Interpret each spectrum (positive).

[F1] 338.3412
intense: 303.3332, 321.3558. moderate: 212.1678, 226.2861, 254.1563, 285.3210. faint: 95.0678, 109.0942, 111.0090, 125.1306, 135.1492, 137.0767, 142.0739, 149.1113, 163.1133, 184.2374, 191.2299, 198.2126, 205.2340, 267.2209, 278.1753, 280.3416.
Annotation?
Ion formula C22H44NO+; adduct and structure open. This scan alone may not settle the call. Some main peaks are unassigned, so the spectrum may be mixed. It comes off at 40.5 min.

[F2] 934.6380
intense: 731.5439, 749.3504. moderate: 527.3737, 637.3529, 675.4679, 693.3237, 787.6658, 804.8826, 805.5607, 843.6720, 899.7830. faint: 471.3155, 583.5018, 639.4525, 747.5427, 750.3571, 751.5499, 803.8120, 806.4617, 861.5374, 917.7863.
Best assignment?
Ion formula probably C56H88NO10+. This scan alone may not settle the call. Some main peaks are unassigned, so the spectrum may be mixed. It comes off at 40.7 min.

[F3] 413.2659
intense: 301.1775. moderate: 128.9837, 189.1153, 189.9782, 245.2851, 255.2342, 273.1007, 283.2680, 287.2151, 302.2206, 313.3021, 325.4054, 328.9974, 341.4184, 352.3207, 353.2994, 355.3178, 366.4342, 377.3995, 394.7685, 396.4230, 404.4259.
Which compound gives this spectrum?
Ion formula probably C24H38NaO4+. It comes off at 40.1 min.

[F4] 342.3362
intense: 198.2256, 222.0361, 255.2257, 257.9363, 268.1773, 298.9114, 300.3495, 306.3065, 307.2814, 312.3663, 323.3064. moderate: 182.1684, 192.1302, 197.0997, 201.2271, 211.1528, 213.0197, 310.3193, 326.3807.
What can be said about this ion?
Ion formula probably C21H44NO2+. This scan alone may not settle the call. Some main peaks are unassigned, so the spectrum may be mixed. It comes off at 40.1 min.

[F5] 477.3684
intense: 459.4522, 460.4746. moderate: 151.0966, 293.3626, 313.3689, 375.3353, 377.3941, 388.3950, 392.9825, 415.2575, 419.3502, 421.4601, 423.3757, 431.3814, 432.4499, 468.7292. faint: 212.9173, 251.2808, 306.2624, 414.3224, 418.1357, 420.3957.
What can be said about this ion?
Ion formula probably C28H49N2O4+. This scan alone may not settle the call. Some main peaks are unassigned, so the spectrum may be mixed. It comes off at 40.0 min.

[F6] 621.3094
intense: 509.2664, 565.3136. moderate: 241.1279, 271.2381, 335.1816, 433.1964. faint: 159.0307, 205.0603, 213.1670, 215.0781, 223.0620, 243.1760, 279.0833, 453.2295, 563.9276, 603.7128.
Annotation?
Ion formula C33H51O7P2+; adduct and structure open. This scan alone may not settle the call. Some main peaks are unassigned, so the spectrum may be mixed. It comes off at 39.9 min.

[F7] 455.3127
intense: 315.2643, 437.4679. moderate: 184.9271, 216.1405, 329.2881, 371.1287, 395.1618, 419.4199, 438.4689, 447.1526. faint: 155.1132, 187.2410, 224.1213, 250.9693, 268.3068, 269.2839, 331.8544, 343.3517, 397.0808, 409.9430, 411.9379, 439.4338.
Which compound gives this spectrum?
Ion formula probably C27H44NaO4+. This scan alone may not settle the call. It comes off at 40.6 min.

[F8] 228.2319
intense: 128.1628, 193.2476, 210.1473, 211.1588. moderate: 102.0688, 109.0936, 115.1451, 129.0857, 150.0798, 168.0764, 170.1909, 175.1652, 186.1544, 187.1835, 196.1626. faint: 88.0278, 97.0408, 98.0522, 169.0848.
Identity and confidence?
Ion formula probably C14H30NO+. This scan alone may not settle the call. Some main peaks are unassigned, so the spectrum may be mixed. It comes off at 40.1 min.

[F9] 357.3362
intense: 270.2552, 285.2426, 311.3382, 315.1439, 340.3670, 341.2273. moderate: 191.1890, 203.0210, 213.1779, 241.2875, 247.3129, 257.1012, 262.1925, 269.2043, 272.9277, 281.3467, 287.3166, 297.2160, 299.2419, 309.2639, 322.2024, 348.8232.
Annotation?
Ion formula probably C22H45O3+. This scan alone may not settle the call. Some main peaks are unassigned, so the spectrum may be mixed. It comes off at 40.4 min.

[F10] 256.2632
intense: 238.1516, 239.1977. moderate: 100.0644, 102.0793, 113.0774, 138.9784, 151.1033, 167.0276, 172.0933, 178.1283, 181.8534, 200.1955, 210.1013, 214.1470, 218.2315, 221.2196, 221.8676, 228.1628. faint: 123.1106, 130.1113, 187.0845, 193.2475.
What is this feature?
Ion formula probably C16H34NO+. This scan alone may not settle the call. Some main peaks are unassigned, so the spectrum may be mixed. It comes off at 39.9 min.

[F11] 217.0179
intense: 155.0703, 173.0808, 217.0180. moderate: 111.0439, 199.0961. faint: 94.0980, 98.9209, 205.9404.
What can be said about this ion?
Low-mass fragments fit 111.0439 C6H7O2+. It comes off at 40.8 min.

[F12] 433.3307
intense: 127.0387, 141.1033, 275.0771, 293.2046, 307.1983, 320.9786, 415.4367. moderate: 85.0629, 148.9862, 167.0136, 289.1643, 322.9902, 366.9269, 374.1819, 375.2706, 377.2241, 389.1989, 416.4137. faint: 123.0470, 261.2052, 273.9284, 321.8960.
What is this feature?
Ion formula probably C27H45O4+. This scan alone may not settle the call. Some main peaks are unassigned, so the spectrum may be mixed. It comes off at 40.0 min.

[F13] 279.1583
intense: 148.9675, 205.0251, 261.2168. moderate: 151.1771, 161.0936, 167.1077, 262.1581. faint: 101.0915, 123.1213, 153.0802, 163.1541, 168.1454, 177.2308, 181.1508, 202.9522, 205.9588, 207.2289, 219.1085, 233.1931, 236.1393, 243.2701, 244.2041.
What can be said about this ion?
Ion formula C16H23O4+; adduct and structure open. This scan alone may not settle the call. Some main peaks are unassigned, so the spectrum may be mixed. It comes off at 40.7 min.

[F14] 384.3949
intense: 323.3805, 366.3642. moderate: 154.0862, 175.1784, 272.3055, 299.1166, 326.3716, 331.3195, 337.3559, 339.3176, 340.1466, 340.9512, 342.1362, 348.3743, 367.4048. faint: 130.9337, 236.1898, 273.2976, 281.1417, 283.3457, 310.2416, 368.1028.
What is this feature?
Mass differences fit 2 H2O to 348.3743. Low-mass fragments fit 154.0862 C8H12NO2+. It comes off at 40.4 min.

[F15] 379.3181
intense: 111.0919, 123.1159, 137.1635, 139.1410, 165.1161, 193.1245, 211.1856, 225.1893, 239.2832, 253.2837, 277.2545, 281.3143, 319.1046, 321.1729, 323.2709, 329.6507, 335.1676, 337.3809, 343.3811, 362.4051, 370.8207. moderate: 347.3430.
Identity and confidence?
Ion formula probably C22H44NaO3+. This ion alone may not settle the call. Some main peaks are unassigned, so the spectrum may be mixed. It comes off at 40.3 min.

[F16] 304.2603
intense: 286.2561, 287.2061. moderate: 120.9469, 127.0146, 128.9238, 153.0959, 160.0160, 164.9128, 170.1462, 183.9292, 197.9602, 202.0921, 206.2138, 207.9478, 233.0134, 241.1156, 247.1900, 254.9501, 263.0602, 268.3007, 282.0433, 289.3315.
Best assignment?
Ion formula C18H35NNaO+; adduct and structure open. This ion alone may not settle the call. Some main peaks are unassigned, so the spectrum may be mixed. It comes off at 40.2 min.

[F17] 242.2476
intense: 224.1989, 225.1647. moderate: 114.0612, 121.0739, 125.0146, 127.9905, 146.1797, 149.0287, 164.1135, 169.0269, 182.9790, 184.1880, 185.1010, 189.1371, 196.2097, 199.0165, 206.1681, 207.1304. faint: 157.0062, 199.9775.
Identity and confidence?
Ion formula probably C15H32NO+. This scan alone may not settle the call. Some main peaks are unassigned, so the spectrum may be mixed. It comes off at 40.8 min.

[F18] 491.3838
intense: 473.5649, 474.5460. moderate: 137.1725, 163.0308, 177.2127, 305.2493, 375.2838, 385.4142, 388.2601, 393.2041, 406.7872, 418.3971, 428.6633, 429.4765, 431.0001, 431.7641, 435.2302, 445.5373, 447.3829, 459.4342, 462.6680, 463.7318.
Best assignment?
Ion formula probably C29H51N2O4+. This scan alone may not settle the call. It comes off at 40.6 min.

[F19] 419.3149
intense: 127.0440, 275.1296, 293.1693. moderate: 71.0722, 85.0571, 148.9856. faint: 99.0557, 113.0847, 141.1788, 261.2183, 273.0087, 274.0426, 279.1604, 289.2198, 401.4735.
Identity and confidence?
Ion formula probably C26H43O4+. This scan alone may not settle the call. Some main peaks are unassigned, so the spectrum may be mixed. It comes off at 39.8 min.

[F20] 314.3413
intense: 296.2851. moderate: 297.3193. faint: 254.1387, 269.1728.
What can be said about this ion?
Ion formula probably C20H44NO+. It comes off at 39.9 min.

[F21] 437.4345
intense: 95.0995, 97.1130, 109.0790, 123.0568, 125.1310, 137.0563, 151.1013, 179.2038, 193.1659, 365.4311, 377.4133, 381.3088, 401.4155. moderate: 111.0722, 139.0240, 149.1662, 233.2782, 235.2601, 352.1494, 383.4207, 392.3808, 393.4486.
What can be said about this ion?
Ion formula C29H57O2+; adduct and structure open. This scan alone may not settle the call. Some main peaks are unassigned, so the spectrum may be mixed. It comes off at 39.8 min.

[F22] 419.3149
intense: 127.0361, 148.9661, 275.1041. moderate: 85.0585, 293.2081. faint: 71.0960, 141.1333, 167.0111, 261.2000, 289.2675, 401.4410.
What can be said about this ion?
Ion formula probably C26H43O4+. This scan alone may not settle the call. Some main peaks are unassigned, so the spectrum may be mixed. It comes off at 40.9 min.

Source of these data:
Organism: Homo sapiens
MS platform: LTQ Orbitrap Velos
Method: lipidomics, positive mode
Treatment: MERS-CoV delta4b mutant infection
Time: 18 hours
Material: Calu-3 2B4 cells
Title: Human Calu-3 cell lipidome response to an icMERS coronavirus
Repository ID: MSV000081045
